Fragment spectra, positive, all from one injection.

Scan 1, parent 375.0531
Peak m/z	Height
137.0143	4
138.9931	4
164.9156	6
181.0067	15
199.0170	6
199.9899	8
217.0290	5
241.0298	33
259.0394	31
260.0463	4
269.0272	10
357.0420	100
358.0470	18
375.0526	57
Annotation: Precursor loses H2O to 357.0420. No confident formula. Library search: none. It comes off at 0.7 min.

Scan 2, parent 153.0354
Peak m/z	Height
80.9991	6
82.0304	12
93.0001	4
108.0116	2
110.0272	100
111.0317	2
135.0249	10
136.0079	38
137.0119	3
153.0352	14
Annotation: Precursor loses NH3 to 136.0079, H2O to 135.0249. No confident formula. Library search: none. It comes off at 1.0 min.

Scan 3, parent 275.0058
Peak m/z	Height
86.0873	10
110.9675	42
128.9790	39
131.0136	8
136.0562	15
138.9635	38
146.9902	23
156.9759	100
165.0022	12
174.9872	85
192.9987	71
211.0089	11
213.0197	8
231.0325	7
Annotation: Likely metal adduct ion. A better scan would help confirm this. It comes off at 1.0 min.

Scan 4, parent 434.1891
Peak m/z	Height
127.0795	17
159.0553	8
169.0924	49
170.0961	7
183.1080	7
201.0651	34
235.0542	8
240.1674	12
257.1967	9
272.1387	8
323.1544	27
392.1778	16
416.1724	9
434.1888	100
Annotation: Ion C17H32N5O4S2+, likely [M+H]+ of C17H31N5O4S2; structure open. A better scan would help confirm this. It comes off at 1.3 min.
Peaks: 159.0553 = C9H7N2O+; 183.1080 = C4H15N4O4+; 235.0542 = C11H11N2O2S+ (loss of C6H21N3O2S); 240.1674 = C7H22N5O4+ (loss of C10H10S2); 257.1967 = C12H25N4O2+ (loss of C5H7NO2S2); 323.1544 = C15H23N4O2S+ (loss of C2H9NO2S); 392.1778 = C15H30N5O3S2+ (loss of C2H2O); 434.1888 = precursor

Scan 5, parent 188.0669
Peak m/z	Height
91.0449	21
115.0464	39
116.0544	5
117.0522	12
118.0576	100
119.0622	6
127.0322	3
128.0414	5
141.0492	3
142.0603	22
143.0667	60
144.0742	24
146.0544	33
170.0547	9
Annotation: Precursor loses CH2O2 to 142.0603. No confident formula. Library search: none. It comes off at 2.8 min.

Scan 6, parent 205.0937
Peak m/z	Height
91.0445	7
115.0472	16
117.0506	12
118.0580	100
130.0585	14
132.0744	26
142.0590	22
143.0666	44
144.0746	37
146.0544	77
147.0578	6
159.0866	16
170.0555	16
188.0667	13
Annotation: Precursor loses NH3 to 188.0667, H2O + NH3 to 170.0555. No confident formula. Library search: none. It comes off at 2.8 min.

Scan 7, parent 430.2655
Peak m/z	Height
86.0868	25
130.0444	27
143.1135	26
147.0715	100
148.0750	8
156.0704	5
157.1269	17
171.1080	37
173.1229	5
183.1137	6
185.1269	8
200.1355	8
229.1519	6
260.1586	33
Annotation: Tentative composition C19H36N5O6+. A better scan would help confirm this. Much of the strong signal is not assigned to this ion. It comes off at 3.3 min.

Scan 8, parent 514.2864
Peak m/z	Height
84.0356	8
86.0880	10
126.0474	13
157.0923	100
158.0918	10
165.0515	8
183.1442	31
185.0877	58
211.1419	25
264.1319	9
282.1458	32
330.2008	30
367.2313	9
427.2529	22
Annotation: Ion C23H40N5O8+, likely [M+H]+ of C23H39N5O8; structure open. It comes off at 3.4 min.
Candidates for C23H39N5O8 [M+H]+, with the chance of each: 10% CCC(C)C(NC(=O)C1CCCN1C(=O)C1CCCN1C(=O)C(N)CO)C(=O)NC(C(=O)O)C(C)O (in silico); 6% CC(C)CC(NC(=O)C1CCCN1C(=O)C1CCCN1C(=O)C(N)CO)C(=O)NC(C(=O)O)C(C)O (in silico); 84% other
Peaks: 126.0474 = C10H6+•; 158.0918 = C6H12N3O2+; 165.0515 = C4H9N2O5+; 211.1419 = C9H17N5O+•; 282.1458 = C13H20N3O4+; 330.2008 = C15H28N3O5+ (loss of C8H12N2O3); 427.2529 = C20H35N4O6+ (loss of C3H5NO2)

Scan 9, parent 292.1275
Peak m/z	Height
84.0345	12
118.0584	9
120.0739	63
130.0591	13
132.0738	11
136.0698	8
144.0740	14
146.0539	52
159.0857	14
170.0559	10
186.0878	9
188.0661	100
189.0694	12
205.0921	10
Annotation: Ion C14H18N3O4+, likely [M+H]+ of C14H17N3O4; structure open. Much of the strong signal is not assigned to this ion. It comes off at 3.4 min.

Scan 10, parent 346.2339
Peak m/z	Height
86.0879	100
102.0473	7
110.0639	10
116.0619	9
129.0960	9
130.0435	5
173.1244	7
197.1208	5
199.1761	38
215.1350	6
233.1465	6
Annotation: Composition C16H32N3O5+; not identified further. A better scan would help confirm this. Much of the strong signal is not assigned to this ion. It comes off at 3.4 min.

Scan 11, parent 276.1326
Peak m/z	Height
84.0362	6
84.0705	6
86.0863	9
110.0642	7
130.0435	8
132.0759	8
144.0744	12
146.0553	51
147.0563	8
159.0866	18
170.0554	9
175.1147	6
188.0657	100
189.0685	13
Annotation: Tentative composition C14H18N3O3+. A better scan would help confirm this. Much of the strong signal is not assigned to this ion. It comes off at 3.5 min.

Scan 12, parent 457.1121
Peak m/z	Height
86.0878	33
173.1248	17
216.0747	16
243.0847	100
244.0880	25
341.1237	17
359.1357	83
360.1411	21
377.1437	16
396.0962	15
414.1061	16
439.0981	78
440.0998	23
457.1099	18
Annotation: Likely flavin mononucleotide, Cc1cc2nc3c(O)nc(=O)nc-3n(CC(O)C(O)C(O)COP(=O)(O)O)c2cc1C (C17H21N4O9P, [M+H]+). It comes off at 3.6 min.

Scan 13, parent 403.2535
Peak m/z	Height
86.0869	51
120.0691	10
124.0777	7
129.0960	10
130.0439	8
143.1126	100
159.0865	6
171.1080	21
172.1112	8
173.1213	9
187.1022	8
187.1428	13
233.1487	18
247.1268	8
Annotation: Tentative composition C18H35N4O6+. A better scan would help confirm this. It comes off at 3.8 min.

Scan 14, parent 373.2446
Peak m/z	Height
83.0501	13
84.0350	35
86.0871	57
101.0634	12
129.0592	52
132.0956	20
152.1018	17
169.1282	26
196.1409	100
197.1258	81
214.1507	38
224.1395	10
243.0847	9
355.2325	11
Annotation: Composition C17H33N4O5+; not identified further. A better scan would help confirm this. Much of the strong signal is not assigned to this ion. It comes off at 3.8 min.

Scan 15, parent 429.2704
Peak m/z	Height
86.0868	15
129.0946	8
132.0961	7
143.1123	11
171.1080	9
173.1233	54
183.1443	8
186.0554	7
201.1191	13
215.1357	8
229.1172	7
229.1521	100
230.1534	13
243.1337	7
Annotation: Tentative composition C20H37N4O6+. Much of the strong signal is not assigned to this ion. It comes off at 3.8 min.

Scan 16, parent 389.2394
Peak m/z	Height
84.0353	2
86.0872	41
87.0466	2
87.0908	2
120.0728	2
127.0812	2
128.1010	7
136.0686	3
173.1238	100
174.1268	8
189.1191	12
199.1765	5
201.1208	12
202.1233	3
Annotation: Composition C17H33N4O6+; not identified further. A better scan would help confirm this. It comes off at 3.9 min.

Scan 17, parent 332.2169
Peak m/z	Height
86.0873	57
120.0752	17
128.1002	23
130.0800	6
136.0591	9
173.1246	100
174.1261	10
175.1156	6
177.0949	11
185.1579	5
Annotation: Tentative composition C15H30N3O5+. A better scan would help confirm this. Much of the strong signal is not assigned to this ion. It comes off at 3.9 min.

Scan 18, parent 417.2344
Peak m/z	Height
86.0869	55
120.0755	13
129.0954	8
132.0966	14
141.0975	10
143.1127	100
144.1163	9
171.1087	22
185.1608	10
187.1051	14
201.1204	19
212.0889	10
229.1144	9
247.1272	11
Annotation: Composition C18H33N4O7+; not identified further. A better scan would help confirm this. It comes off at 4.0 min.

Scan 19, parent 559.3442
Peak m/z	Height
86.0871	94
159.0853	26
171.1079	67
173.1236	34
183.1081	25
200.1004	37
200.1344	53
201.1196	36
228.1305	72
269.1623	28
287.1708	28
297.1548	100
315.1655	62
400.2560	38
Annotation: Ion C25H47N6O8+, likely [M+H]+ of C25H46N6O8; structure open. A better scan would help confirm this. It comes off at 4.1 min.
Peaks: 183.1081 = C4H15N4O4+; 228.1305 = C5H18N5O5+; 287.1708 = C12H23N4O4+; 315.1655 = C13H23N4O5+; 400.2560 = C18H34N5O5+ (loss of C7H13NO3)

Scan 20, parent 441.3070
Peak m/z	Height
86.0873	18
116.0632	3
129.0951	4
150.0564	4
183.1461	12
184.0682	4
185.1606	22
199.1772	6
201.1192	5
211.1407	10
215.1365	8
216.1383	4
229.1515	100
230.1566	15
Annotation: Ion C22H41N4O5+, likely [M+H]+ of C22H40N4O5; structure open. Much of the strong signal is not assigned to this ion. It comes off at 4.2 min.

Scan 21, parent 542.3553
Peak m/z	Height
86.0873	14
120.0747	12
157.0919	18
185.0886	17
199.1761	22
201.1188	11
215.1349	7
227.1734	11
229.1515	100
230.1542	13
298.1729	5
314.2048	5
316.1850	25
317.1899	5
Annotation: Composition C26H48N5O7+; not identified further. A better scan would help confirm this. It comes off at 4.2 min.

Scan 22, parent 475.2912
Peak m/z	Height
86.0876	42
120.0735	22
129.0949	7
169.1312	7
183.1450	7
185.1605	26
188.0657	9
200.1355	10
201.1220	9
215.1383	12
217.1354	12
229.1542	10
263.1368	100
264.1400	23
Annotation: Composition C25H39N4O5+; not identified further. A better scan would help confirm this. It comes off at 4.3 min.

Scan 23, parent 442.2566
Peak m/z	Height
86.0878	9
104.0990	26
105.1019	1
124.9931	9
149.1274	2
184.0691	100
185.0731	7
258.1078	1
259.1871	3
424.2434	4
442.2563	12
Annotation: Composition C19H41NO8P+; not identified further. A better scan would help confirm this. It comes off at 4.4 min.

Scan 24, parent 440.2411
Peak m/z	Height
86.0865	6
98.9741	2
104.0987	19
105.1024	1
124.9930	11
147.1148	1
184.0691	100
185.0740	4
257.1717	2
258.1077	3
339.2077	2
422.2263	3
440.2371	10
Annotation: Tentative composition C19H39NO8P+. A better scan would help confirm this. It comes off at 4.5 min.

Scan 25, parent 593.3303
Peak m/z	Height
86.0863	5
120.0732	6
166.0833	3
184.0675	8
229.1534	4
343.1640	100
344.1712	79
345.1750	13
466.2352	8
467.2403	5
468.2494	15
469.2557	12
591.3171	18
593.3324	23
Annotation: Ion C33H45N4O6+, likely [M+H]+ of C33H44N4O6; structure open. Likely class: Tetrapyrroles and derivatives. It comes off at 4.6 min.
Candidates for C33H44N4O6 [M+H]+, with the chance of each: 12% CCC1=C(C)C(=O)NC1CC1=NC(=Cc2[nH]c(CC3NC(=O)C(CC)C3C)c(C)c2CCC(=O)O)C(CCC(=O)O)=C1C (in silico); 4% CCC=C(C)C(Cc1[nH]c(C=C2N=C(CC3NC(=O)C(C)=C3CC)C(C)=C2CCC(=O)O)c(CCC(=O)O)c1C)NC=O; 84% other
Peaks: 343.1640 = C19H23N2O4+; 344.1712 = C19H24N2O4+•; 467.2403 = C28H35O6+ (loss of C5H10N4); 468.2494 = C26H34N3O5+ (loss of C7H11NO); 469.2557 = C26H35N3O5+•; 593.3324 = precursor

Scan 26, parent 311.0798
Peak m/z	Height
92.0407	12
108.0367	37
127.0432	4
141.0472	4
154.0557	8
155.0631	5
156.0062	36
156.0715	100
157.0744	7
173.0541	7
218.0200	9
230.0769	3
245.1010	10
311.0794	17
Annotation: [M+H]+ of C12H14N4O4S; probably Sulfadimethoxine, COc1cc(NS(=O)(=O)c2ccc(N)cc2)nc(OC)n1 or a near isomer. It comes off at 4.8 min.
Candidates for C12H14N4O4S [M+H]+, with the chance of each: 24% Sulfadimethoxine, COc1cc(NS(=O)(=O)c2ccc(N)cc2)nc(OC)n1; 11% Sulfadoxine, COc1ncnc(NS(=O)(=O)c2ccc(N)cc2)c1OC; 3% sulphamoprine, COc1cc(OC)nc(NS(=O)(=O)c2ccc(N)cc2)n1; 62% other
Peaks: 155.0631 = C7H11N2S+ (loss of C5H4N2O4); 311.0794 = precursor

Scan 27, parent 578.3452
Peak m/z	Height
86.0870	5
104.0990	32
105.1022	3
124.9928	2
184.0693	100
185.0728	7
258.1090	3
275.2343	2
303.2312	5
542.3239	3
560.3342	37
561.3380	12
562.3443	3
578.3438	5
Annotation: Tentative composition C28H53NO9P+. It comes off at 5.0 min.

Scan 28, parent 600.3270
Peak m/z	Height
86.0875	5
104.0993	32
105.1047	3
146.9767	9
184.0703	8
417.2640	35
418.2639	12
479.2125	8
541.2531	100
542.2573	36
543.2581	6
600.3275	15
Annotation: Ion C28H52NNaO9P+, likely [M+Na]+ of C28H52NO9P; structure open. Likely class: Glycerophospholipids. It comes off at 5.0 min.
Peaks: 417.2640 = C25H37O5+ (loss of C3H15NNaO4P); 541.2531 = C25H43NaO9P+ (loss of C3H9N); 600.3275 = precursor

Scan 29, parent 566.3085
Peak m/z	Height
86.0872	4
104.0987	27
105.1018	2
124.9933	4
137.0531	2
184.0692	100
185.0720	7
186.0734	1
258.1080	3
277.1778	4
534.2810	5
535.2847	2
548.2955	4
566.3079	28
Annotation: Tentative composition C26H49NO10P+. This ion alone may not settle the call. It comes off at 5.2 min.

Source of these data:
Species: Kyphosus vaigiensis
Mass spectrometer: maXis
Study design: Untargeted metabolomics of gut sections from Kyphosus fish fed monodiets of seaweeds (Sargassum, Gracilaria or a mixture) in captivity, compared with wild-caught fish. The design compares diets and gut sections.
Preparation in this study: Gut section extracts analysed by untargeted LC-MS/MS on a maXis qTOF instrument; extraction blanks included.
Setting: farmed
Material: hindgut
Treatment: Sargassum diet
Project: Kyphosid gut samples from Kona monodiet trials Feb 2020
